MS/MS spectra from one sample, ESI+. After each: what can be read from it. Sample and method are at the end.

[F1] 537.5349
254.2492  6 = C16H32NO+
281.2948  26 = C18H37N2+
282.2798  100 = C18H36NO+
283.2839  19
299.3037  19 = C18H39N2O+
535.3182  6
537.5298  6 = C34H69N2O2+ (precursor)
What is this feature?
Likely formula C34H68N2O2 ([M+H]+, ion C34H69N2O2+). This scan alone may not settle the call. Confidence 0.86. Observed at 12.7 min.
Possible structures for C34H68N2O2 [M+H]+ (probability): N-[2-(hexadecanoylamino)ethyl]hexadecanamide, CCCCCCCCCCCCCCCC(=O)NCCNC(=O)CCCCCCCCCCCCCCC: 0.37; 2-hexyl-N-[2-(2-hexyldecanoylamino)ethyl]decanamide, CCCCCCCCC(CCCCCC)C(=O)NCCNC(=O)C(CCCCCC)CCCCCCCC: 0.05; none of these: 0.58

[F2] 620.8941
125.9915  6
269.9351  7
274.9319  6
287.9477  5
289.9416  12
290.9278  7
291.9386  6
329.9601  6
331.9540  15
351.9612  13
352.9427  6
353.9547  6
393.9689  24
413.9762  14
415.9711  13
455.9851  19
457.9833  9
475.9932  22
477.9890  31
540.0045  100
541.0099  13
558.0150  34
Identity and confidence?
Reads as inorganic or metal-containing ion. Confidence 0.80. Observed at 7.0 min.

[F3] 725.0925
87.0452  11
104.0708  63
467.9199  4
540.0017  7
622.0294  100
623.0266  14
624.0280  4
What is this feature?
Fragments with one fitting formula: 104.0708 C4H10NO2+, 87.0452 C4H7O2+. No confident formula. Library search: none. Observed at 0.3 min.

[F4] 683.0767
84.0862  8
115.0842  6
115.9562  6
176.8782  8
176.9020  8
215.1423  6 = C15H19O+
267.1683  6
343.0980  6
349.9973  6
372.9024  6
393.9653  6
430.0895  8
475.9932  6
498.2276  6
508.4024  6
511.8559  7
540.0027  14
621.9214  7
622.0266  100 = C24H17BrN9O5S+ (loss of C2H7NO)
623.0266  13
624.0204  15 = C24H17BrN8O6S+•
674.9160  6
What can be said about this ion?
Tentative composition C26H24BrN10O6S+. Confidence 0.54. Observed at 7.3 min.

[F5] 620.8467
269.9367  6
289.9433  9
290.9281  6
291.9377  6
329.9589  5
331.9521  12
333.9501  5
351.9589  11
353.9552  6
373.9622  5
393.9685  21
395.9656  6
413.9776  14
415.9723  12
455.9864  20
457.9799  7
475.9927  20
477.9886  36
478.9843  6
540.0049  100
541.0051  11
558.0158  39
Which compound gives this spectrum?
Reads as inorganic or metal-containing ion. Confidence 0.80. Observed at 1.0 min.

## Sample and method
Instrument: maXis Impact
Run type: blank
Method: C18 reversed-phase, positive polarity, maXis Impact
Dataset: Potato Metabolites - C18-LC-MS/MS - Positive Polarity
Keywords: Potato metabolites
